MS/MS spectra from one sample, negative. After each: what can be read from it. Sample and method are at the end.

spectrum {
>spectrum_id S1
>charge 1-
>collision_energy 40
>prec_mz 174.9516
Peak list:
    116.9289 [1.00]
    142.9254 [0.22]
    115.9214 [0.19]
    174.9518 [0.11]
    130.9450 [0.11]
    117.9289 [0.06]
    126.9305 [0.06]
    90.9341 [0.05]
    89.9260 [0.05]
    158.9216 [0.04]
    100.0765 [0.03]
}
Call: Reads as inorganic or metal-containing ion. (p = 0.80). Observed at 15.5 min.

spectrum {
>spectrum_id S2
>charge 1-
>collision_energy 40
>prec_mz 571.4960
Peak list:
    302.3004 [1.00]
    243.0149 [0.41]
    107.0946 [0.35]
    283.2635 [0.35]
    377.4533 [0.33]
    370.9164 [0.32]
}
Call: Tentative composition C34H67O6-. This scan alone may not settle the call. Much of the strong signal is not assigned to this ion. Observed at 15.4 min.

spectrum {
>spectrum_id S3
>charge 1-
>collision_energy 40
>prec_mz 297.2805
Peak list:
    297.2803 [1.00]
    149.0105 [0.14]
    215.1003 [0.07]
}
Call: Tentative composition C19H37O2-. This scan alone may not settle the call. Observed at 15.4 min.

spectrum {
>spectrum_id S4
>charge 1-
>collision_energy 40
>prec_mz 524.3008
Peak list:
    152.9966 [1.00] = C3H6O5P-
    78.9594 [0.66] = O3P-
    437.2689 [0.57] = C21H42O7P- loss of C3H5NO2
    139.8328 [0.16]
}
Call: Probably LPS 18:0, C24H48NO9P, as [M-H]-. (p = 0.86). Observed at 15.5 min.

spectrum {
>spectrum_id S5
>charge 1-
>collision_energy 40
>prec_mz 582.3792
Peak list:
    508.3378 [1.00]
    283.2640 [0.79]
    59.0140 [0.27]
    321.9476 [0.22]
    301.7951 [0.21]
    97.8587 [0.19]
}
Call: The ion is C28H57NO9P-. This scan alone may not settle the call. Observed at 15.5 min.

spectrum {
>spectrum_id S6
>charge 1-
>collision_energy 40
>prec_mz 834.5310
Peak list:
    78.9591 [1.00] = O3P-
    283.2642 [0.96] = C18H35O2-
    152.9962 [0.83] = C3H6O5P-
    419.2553 [0.38]
    59.0141 [0.31] = C2H3O2-
    747.4897 [0.30]
    272.8094 [0.28]
    80.9614 [0.27]
    665.3642 [0.26]
    281.2476 [0.25]
    805.4240 [0.24]
    302.2796 [0.22]
    346.1122 [0.22]
    71.0718 [0.22]
    156.1981 [0.20]
}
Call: Likely formula C46H78NO10P ([M-H]-, ion C46H77NO10P-). Class: Glycerophospholipids. (p = 0.86). Observed at 15.4 min.

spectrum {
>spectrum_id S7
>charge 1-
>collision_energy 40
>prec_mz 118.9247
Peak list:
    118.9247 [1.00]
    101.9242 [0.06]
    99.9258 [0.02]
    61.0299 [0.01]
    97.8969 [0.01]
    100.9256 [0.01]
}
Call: Reads as inorganic or metal-containing ion. (p = 0.65). Observed at 15.5 min.

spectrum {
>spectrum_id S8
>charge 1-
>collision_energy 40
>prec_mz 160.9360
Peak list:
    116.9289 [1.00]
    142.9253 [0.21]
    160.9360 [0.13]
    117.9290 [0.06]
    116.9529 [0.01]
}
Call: Reads as inorganic or metal-containing ion. (p = 0.80). Observed at 15.5 min.

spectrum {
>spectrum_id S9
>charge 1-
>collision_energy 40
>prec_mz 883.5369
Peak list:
    78.9594 [1.00] = O3P-
    883.5378 [0.67] = precursor
    152.9966 [0.44] = C3H6O5P-
    281.2495 [0.33] = C18H33O2-
    241.0125 [0.27] = C6H10O8P-
    796.4872 [0.14]
    474.9447 [0.14]
    624.1478 [0.13]
    283.2628 [0.13]
    560.1401 [0.12]
    288.2325 [0.12]
    211.8761 [0.11]
}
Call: Likely formula C47H81O13P ([M-H]-, ion C47H80O13P-). Class: Glycerophospholipids. (p = 0.81). Observed at 15.4 min.

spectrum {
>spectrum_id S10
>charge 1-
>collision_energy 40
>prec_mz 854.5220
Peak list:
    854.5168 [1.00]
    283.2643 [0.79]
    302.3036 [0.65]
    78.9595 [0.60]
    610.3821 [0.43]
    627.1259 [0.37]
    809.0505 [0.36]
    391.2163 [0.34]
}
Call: Tentatively the lipid PS 37:5 (C43H74NO10P, [M+CH3COO]-). Observed at 15.4 min.

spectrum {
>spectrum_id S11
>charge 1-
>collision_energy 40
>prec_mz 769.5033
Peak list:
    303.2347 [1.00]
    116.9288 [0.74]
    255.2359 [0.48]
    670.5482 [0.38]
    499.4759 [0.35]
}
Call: The ion is C42H74O10P-. This scan alone may not settle the call. Observed at 15.4 min.

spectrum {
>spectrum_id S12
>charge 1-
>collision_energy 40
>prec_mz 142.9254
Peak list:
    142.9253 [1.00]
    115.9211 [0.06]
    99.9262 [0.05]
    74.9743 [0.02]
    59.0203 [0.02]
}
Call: Reads as inorganic or metal-containing ion. (p = 0.65). Observed at 15.4 min.

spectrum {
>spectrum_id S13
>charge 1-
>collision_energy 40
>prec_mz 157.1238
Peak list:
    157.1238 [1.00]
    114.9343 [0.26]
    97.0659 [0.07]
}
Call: Likely formula C9H18O2 ([M-H]-, ion C9H17O2-). Observed at 15.4 min.

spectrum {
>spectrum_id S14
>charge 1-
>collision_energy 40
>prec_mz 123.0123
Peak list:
    108.9966 [1.00] = C2H5O3S- loss of CH2
    60.9754 [0.26] = CHOS- loss of C2H6O2
    90.9860 [0.25] = C2H3O2S- loss of CH4O
    76.9703 [0.16] = CHO2S- loss of C2H6O
    94.9808 [0.12] = CH3O3S- loss of C2H4
    123.0117 [0.06] = precursor
    109.0827 [0.03]
}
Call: Tentative composition C3H7O3S-. (p = 0.63). Observed at 15.4 min.

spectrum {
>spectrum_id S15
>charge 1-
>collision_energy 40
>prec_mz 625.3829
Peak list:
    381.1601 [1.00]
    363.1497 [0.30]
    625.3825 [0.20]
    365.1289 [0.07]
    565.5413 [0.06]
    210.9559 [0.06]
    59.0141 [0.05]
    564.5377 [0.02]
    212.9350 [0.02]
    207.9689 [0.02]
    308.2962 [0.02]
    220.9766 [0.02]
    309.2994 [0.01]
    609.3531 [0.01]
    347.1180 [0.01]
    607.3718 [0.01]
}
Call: Ranked ion formulas (unconfirmed): C31H61O8S2- (score 0.09, explains 75%). Observed at 15.5 min.

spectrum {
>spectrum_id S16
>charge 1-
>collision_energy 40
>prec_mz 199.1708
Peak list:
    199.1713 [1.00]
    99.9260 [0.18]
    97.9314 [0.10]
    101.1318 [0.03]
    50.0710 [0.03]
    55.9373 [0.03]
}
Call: Tentative composition C12H23O2-. This scan alone may not settle the call. Observed at 15.5 min.

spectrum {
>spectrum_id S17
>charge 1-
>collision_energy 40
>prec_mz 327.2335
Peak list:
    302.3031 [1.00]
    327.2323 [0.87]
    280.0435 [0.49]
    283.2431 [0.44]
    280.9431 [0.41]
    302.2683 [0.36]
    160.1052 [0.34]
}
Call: Tentative composition C22H31O2-. This scan alone may not settle the call. Much of the strong signal is not assigned to this ion. Observed at 15.4 min.

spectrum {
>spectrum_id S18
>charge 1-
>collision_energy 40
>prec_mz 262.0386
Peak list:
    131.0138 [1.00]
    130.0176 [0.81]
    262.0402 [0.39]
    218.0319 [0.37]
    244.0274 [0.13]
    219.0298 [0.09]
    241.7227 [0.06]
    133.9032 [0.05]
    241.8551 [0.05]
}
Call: Reads as metal adduct ion. (p = 0.60). Observed at 15.5 min.

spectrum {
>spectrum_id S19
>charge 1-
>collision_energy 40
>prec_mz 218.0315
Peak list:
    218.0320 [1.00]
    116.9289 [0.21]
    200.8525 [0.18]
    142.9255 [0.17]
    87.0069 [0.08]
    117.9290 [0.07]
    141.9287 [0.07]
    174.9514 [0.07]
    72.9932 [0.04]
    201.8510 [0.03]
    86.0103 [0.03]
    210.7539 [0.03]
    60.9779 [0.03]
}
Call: Reads as inorganic or metal-containing ion. (p = 0.80). Observed at 15.5 min.

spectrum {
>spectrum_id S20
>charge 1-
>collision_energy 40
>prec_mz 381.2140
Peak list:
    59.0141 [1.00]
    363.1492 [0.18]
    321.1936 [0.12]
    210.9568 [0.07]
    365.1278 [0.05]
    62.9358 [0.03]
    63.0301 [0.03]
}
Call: Neutral losses: C2H4O2 to 321.1936. Ranked ion formulas (unconfirmed): C17H33O9- (score 0.71, explains 51%). Under C17H33O9-: peaks explained: 321.1936 C15H29O7-, 59.0141 C2H3O2-. Observed at 15.4 min.

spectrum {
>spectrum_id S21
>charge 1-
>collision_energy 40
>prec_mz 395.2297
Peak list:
    59.0141 [1.00] = C2H3O2-
    395.2308 [0.19] = precursor
    335.2073 [0.10]
    149.0100 [0.06] = C4H5O6-
    303.1815 [0.06] = C15H27O6- loss of C3H8O3
    363.1501 [0.06]
    151.0060 [0.03]
    150.9898 [0.03]
    294.8797 [0.02]
    140.9169 [0.02]
}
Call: Tentative composition C18H35O9-. This ion alone may not settle the call. (p = 0.71). Observed at 15.4 min.

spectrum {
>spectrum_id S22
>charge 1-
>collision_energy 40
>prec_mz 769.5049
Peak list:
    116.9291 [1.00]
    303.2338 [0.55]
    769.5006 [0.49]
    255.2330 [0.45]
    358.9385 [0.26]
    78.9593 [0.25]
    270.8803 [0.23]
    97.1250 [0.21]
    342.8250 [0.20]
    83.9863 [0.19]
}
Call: Tentative composition C42H74O10P-. Observed at 15.4 min.

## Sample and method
Source: Mus musculus
Instrument: Thermo Q Exactive HF hybrid Orbitrap
Study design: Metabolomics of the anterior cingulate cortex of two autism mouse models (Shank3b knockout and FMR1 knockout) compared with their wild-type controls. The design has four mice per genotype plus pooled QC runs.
Preparation in this study: Cortex ground in liquid nitrogen, extracted with 80% methanol, diluted to 53% methanol, centrifuged. Reversed-phase UHPLC (Hypersil GOLD aQ) on Q Exactive HF, positive and negative modes; Compound Discoverer 3.1.
Sample: material: anterior cingulate cortex; genotype: wild type; strain: C57 (wild-type control for Shank3b); sample source: Anterior Cingulate Cortex
Study: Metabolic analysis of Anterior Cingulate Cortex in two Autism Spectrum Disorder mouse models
